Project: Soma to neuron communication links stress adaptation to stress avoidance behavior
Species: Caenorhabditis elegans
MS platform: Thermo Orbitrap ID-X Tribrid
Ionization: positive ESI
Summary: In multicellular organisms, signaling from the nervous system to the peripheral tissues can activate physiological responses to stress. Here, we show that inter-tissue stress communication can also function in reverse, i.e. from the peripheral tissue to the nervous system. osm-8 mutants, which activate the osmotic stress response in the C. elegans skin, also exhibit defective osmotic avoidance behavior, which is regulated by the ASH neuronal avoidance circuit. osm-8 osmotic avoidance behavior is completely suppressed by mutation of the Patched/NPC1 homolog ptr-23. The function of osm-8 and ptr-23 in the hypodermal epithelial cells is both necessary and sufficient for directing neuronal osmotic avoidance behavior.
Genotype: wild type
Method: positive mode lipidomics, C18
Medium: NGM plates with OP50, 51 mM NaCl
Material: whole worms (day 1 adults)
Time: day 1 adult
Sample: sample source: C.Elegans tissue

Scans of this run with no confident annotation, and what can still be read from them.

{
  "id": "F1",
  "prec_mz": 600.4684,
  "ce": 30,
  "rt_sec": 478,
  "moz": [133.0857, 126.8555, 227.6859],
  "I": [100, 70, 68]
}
The ion is C30H66NO10+. This scan alone may not settle the call. Some main peaks are unassigned, so the spectrum may be mixed.

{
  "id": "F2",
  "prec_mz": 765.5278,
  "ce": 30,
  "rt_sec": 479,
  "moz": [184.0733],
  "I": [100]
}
Ion formula probably C43H75NO8P+. What was isolated is the M+1 isotope of that ion.

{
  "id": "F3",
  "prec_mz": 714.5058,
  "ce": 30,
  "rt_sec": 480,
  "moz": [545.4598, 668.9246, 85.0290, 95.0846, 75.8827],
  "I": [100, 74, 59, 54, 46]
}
Ion formula probably C39H73NO8P+. This scan alone may not settle the call.

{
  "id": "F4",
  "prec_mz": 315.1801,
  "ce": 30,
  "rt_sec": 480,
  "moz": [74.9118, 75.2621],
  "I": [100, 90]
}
Ion formula probably C16H27O6+. This ion alone may not settle the call. Some main peaks are unassigned, so the spectrum may be mixed.

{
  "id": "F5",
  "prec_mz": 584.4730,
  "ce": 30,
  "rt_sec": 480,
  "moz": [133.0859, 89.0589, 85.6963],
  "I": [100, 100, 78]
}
C30H66NO9+; most likely C30H62O9 as [M+NH4]+. No structure assigned. This scan alone may not settle the call.
Candidates for C30H62O9 [M+NH4]+, with the chance of each: CCCCCCCCCCCCCCOCCOCCOCCOCCOCCOCCOCCOCCO, p=0.32; other, p=0.68
Peak formulas, by exact mass: 89.0589 C4H9O2+; 133.0859 C6H13O3+

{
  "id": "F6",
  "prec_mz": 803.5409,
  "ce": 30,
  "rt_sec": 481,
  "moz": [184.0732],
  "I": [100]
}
Ion formula probably C46H77NO8P+. Likely class: Glycerophospholipids. What was isolated is the M+1 isotope of that ion.

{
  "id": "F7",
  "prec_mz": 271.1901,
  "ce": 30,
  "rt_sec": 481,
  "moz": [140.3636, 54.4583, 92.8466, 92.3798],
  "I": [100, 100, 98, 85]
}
Ion formula probably C15H27O4+. This ion alone may not settle the call. Some main peaks are unassigned, so the spectrum may be mixed.

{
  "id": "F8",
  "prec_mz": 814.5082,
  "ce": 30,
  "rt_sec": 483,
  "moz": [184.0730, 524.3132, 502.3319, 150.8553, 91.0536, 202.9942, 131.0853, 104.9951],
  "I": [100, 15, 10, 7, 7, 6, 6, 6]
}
Small ions: 131.0853 C10H11+, 91.0536 C7H7+. No confident formula. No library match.

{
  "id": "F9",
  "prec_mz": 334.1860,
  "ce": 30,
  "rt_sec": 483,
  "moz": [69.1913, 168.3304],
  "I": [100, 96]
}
The ion is C15H28NO7+. This scan alone may not settle the call. Some main peaks are unassigned, so the spectrum may be mixed.

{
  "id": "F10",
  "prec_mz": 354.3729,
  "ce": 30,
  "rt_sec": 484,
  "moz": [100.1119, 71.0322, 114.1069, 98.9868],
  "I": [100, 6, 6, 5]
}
Ion formula probably C23H48NO+.
Peak formulas, by exact mass: 100.1119 C6H14N+

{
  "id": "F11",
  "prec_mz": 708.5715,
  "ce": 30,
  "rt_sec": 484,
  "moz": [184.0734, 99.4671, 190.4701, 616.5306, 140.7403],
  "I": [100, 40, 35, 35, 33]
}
Ion formula probably C38H80N2O7P+. What was isolated is the M+1 isotope of that ion.

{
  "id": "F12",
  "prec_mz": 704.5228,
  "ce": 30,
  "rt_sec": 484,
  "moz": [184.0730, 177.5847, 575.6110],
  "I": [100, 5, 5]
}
C38H75NO8P+; most likely C38H74NO8P as [M+H]+. No structure assigned. Likely class: Glycerophospholipids. This scan alone may not settle the call.
Peak formulas, by exact mass: 184.0730 C5H15NO4P+

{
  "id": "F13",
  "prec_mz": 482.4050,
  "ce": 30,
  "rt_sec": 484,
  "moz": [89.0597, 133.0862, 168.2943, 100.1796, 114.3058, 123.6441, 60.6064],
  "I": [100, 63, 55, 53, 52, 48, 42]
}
C25H56NO7+; most likely C25H52O7 as [M+NH4]+. No structure assigned. Some main peaks are unassigned, so the spectrum may be mixed.

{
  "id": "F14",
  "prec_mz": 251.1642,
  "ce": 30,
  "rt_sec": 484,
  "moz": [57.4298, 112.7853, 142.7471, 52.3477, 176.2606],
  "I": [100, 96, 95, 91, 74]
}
Ion formula probably C15H23O3+. This scan alone may not settle the call. Some main peaks are unassigned, so the spectrum may be mixed.

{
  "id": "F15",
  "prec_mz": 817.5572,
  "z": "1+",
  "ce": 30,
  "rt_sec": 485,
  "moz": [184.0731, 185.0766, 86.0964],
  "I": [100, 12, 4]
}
Ion formula probably C47H79NO8P+.

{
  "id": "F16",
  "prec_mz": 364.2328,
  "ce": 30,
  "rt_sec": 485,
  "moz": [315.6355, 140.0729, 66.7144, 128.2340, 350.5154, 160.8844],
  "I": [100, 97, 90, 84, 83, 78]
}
Ion formula probably C17H34NO7+. This ion alone may not settle the call. Some main peaks are unassigned, so the spectrum may be mixed.
